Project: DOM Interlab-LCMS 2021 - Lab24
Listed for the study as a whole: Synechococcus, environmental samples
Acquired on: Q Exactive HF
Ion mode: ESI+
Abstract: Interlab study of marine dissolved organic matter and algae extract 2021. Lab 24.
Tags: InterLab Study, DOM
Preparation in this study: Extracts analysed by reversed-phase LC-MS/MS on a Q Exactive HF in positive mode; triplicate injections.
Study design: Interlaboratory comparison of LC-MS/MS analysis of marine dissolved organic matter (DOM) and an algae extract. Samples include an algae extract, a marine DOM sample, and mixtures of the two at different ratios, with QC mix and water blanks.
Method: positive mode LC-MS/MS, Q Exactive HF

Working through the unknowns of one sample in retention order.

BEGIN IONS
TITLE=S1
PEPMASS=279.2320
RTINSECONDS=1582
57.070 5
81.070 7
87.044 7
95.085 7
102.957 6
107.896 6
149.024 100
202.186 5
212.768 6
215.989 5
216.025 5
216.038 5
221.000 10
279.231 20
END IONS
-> Ion formula C18H31O2+; adduct and structure open. Possibly formed in the source. Much of the strong signal is not assigned to this ion.

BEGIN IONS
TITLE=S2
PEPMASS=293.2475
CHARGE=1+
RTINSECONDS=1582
67.054 46 C5H7+
69.070 7 C5H9+
79.054 6 C6H7+
81.070 100 C6H9+
83.086 7 C6H11+
93.070 10 C7H9+
95.086 97 C7H11+
107.085 10 C8H11+
109.101 84 C8H13+
119.085 6 C9H11+
121.101 19 C9H13+
123.117 68 C9H15+
131.086 8 C10H11+
133.101 7 C10H13+
135.117 16 C10H15+
137.096 6 C9H13O+
137.133 29 C10H17+
145.101 6 C11H13+
147.117 12 C11H15+
149.096 7 C10H13O+
149.133 9 C11H17+
151.112 6 C10H15O+
151.148 14 C11H19+
159.117 8 C12H15+
161.132 11 C12H17+
163.112 7 C11H15O+
163.148 12 C12H19+
165.128 9 C11H17O+
173.133 16
177.127 7 C12H17O+
179.143 8 C12H19O+
187.148 11
191.143 6 C13H19O+
243.211 21 C18H27+ loss of CH6O2
261.222 30 C18H29O+ loss of CH4O
293.248 89 precursor
END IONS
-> Tentatively the lipid FA 18:3 methyl ester (C19H32O2, [M+H]+). Estimated probability 0.53.

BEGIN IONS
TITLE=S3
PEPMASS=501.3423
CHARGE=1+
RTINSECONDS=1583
57.034 7 C3H5O+
88.894 7
109.966 6
117.017 8
135.057 6
135.117 8 C10H15+
159.065 100 C7H11O4+
174.027 7
187.126 7
217.074 22
265.251 7
287.817 8
303.907 7
304.173 14
381.300 58 C23H41O4+
485.782 6
END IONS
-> Tentatively 2,3-diacetyloxypropyl 10-acetyloxyoctadecanoate, CCCCCCCCC(CCCCCCCCC(=O)OCC(COC(C)=O)OC(C)=O)OC(C)=O or a related isomer (C27H48O8, [M+H]+). This scan alone may not settle the call. Estimated probability 0.50.

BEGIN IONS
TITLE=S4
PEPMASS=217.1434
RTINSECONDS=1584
55.055 7 C4H7+
61.907 5
67.054 5 C5H7+
69.070 12 C5H9+
75.093 6
83.086 11 C6H11+
89.882 5
93.070 5 C7H9+
97.101 45 C7H13+
107.086 19 C8H11+
111.044 10 C6H7O2+
111.117 5 C8H15+
121.101 8 C9H13+ loss of C2H8O4
125.096 84 C8H13O+ loss of C3H8O3
128.169 5
135.080 15 C9H11O+ loss of C2H10O3
139.112 14 C9H15O+ loss of C2H6O3
153.091 11 C9H13O2+ loss of C2H8O2
155.070 14 C8H11O3+ loss of C3H10O
157.123 11 C9H17O2+ loss of C2H4O2
173.081 16 C8H13O4+ loss of C3H8
192.049 6
203.128 100 C10H19O4+ loss of CH2
217.144 12 precursor
END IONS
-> Tentatively Dimethyl azelate, COC(=O)CCCCCCCC(=O)OC or a related isomer (C11H20O4, [M+H]+). Class: Fatty Acyls. Estimated probability 0.52.
Chance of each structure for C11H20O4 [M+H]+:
Dimethyl azelate, COC(=O)CCCCCCCC(=O)OC 0.40
10-Methoxy-10-oxodecanoic acid, COC(=O)CCCCCCCCC(=O)O 0.04
something else 0.56

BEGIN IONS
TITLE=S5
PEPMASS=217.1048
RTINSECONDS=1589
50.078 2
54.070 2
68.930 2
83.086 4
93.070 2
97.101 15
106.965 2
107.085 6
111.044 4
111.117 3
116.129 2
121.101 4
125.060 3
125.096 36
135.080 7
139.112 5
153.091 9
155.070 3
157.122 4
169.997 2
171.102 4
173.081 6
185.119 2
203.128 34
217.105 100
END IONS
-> Fragments with one fitting formula: 173.081 C8H13O4+, 107.085 C8H11+, 93.070 C7H9+. No confident formula. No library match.

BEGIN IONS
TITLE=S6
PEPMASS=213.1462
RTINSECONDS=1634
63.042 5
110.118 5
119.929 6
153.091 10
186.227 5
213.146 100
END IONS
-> Ion formula C10H22NaO3+; adduct and structure open. This ion alone may not settle the call.

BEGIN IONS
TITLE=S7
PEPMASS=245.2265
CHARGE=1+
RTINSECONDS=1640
55.997 4
62.081 4
81.070 13 C6H9+
86.060 5
95.086 6 C7H11+
107.086 7 C8H11+
119.086 8 C9H11+
121.101 9 C9H13+
133.101 17 C10H13+
135.117 14 C10H15+
147.117 13 C11H15+ loss of C7H14
149.133 16 C11H17+ loss of C7H12
153.128 13
161.133 12 C12H17+ loss of C6H12
163.112 8
163.148 11 C12H19+ loss of C6H10
167.143 6
169.988 6
226.877 7
231.159 22
245.226 100 precursor
END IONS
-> Ion formula C18H29+; adduct and structure open. This ion alone may not settle the call. Estimated probability 0.98.

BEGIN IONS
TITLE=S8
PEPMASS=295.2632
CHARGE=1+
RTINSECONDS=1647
55.055 14 C4H7+
67.054 19 C5H7+
69.070 33 C5H9+
71.086 11 C5H11+
81.070 38 C6H9+
83.086 39 C6H11+
91.054 11 C7H7+
93.070 15 C7H9+
95.086 49 C7H11+
97.101 33 C7H13+
105.070 11 C8H9+
107.085 16 C8H11+
109.101 45 C8H13+
111.117 14 C8H15+
119.086 21 C9H11+
121.101 23 C9H13+
123.117 27 C9H15+
133.101 32 C10H13+
135.117 20 C10H15+
137.096 10 C9H13O+
137.133 10 C10H17+
147.117 26 C11H15+
149.133 24 C11H17+
151.112 13 C10H15O+
161.132 31 C12H17+
163.148 21 C12H19+
165.128 9 C11H17O+
165.164 9 C12H21+
175.148 22
179.179 15 C13H23+
189.164 14
219.211 10 C16H27+ loss of C3H8O2
221.227 10 C16H29+ loss of C3H6O2
245.226 100 C18H29+ loss of CH6O2
263.237 77 C18H31O+ loss of CH4O
295.263 11 precursor
END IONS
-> Tentatively the lipid FA 18:1;O methyl ester (C19H36O3, [M+H-H2O]+). Estimated probability 0.66.

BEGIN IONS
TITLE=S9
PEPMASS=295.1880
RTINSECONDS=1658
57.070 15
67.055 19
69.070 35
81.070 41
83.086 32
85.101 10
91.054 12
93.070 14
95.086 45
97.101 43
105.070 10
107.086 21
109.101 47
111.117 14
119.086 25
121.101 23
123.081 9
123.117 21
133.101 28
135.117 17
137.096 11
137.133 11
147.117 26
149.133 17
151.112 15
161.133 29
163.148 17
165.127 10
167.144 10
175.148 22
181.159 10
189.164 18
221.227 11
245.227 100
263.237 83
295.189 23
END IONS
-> Fragments with one fitting formula: 137.133 C10H17+, 123.117 C9H15+, 111.117 C8H15+, 109.101 C8H13+, 97.101 C7H13+, 95.086 C7H11+, 93.070 C7H9+, 91.054 C7H7+, 85.101 C6H13+, 83.086 C6H11+, 81.070 C6H9+, 69.070 C5H9+, 67.055 C5H7+, 57.070 C4H9+. No confident formula. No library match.

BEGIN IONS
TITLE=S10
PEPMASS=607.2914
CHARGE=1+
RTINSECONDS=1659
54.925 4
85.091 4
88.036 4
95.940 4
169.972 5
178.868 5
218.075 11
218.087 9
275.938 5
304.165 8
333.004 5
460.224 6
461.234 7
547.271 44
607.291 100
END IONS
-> Losses from the precursor: C2H4O2 to 547.271, C6H10O4 to 461.234. No confident formula. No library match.

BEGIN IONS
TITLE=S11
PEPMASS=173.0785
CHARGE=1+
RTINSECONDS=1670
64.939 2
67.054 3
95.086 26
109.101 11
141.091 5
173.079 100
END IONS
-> Tentative composition C6H14NaO4+. The call may need more than this one scan.

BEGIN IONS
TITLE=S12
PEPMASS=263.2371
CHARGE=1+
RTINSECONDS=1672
54.006 6
59.070 6
67.054 7 C5H7+
81.070 17 C6H9+
95.085 17 C7H11+
105.070 7 C8H9+
109.101 10 C8H13+
119.085 9 C9H11+
123.117 8 C9H15+
133.101 15 C10H13+
137.132 6 C10H17+
146.024 6
147.117 8 C11H15+
149.133 9 C11H17+
150.121 7
152.859 6
154.881 6
163.148 12 C12H19+
175.148 7 C13H19+ loss of C5H12O
245.226 47 C18H29+ loss of H2O
251.798 5
252.943 6
256.762 5
263.237 100 precursor
END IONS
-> Likely the lipid FA 18:2 (C18H32O2, [M+H-H2O]+). Estimated probability 0.80.

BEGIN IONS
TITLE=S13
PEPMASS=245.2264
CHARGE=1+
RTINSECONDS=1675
52.988 4
53.999 4
62.049 5
69.070 6 C5H9+
89.958 5
107.086 6 C8H11+
114.905 5
115.040 5
119.085 5 C9H11+
121.101 12 C9H13+
133.102 17 C10H13+
135.117 13 C10H15+
137.133 7 C10H17+
147.117 16 C11H15+ loss of C7H14
149.133 15 C11H17+ loss of C7H12
151.043 5
153.128 13
161.133 10 C12H17+ loss of C6H12
163.148 13 C12H19+ loss of C6H10
167.143 5
175.148 13 C13H19+ loss of C5H10
189.164 7 C14H21+ loss of C4H8
192.795 5
215.865 5
231.160 16
245.227 100 precursor
END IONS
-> Ion formula C18H29+; adduct and structure open. This scan alone may not settle the call. Estimated probability 0.97.
Chance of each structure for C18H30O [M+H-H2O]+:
octadeca-7,9,12,15-tetraen-6-ol, CCC=CCC=CCC=CC=CC(O)CCCCC 0.23
octadeca-6,10,12,15-tetraen-9-ol, CCC=CCC=CC=CC(O)CC=CCCCCC 0.19
octadeca-4,6,9,12-tetraen-3-ol, CCCCCC=CCC=CCC=CC=CC(O)CC 0.07
octadeca-3,5,9,12-tetraen-7-ol, CCC=CC=CC(O)CC=CCC=CCCCCC 0.06
something else 0.45

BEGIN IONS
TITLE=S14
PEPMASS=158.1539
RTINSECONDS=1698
102.060 6
102.091 14 C5H12NO+ loss of C4H8
158.154 100 precursor
END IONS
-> C9H20NO+; most likely C9H19NO as [M+H]+. No structure assigned. This scan alone may not settle the call. Estimated probability 0.86.

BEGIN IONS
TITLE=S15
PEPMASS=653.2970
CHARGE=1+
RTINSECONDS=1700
50.048 7
71.922 6
91.107 7
153.970 6
212.036 7
304.161 8
326.173 7
465.229 19 C29H29N4O2+
503.244 24
535.271 39
579.261 73 C34H35N4O5+ loss of C3H6O2
653.299 100 precursor
END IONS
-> C37H41N4O7+; most likely C37H40N4O7 as [M+H]+. No structure assigned. Estimated probability 0.73.
Chance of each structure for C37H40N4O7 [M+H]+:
CCC1=C(C)C2=NC1=CC1=NC3=C(C4=NC(=CC5=NC(=C2)C(CC)=C5C)C(C)C4CCC(=O)OC)C(OC)(C(=O)OC)OC(=O)C3=C1C (in silico) 0.12
C=Cc1c2[nH]c(c1C)C=C1N=C(C(=C(O)C(=O)OC)C3=NC(=CC4=NC(=C2)C(C)=C4CC)C(C)=C3C(=O)OC)C(CCC(=O)OC)C1C 0.04
something else 0.84
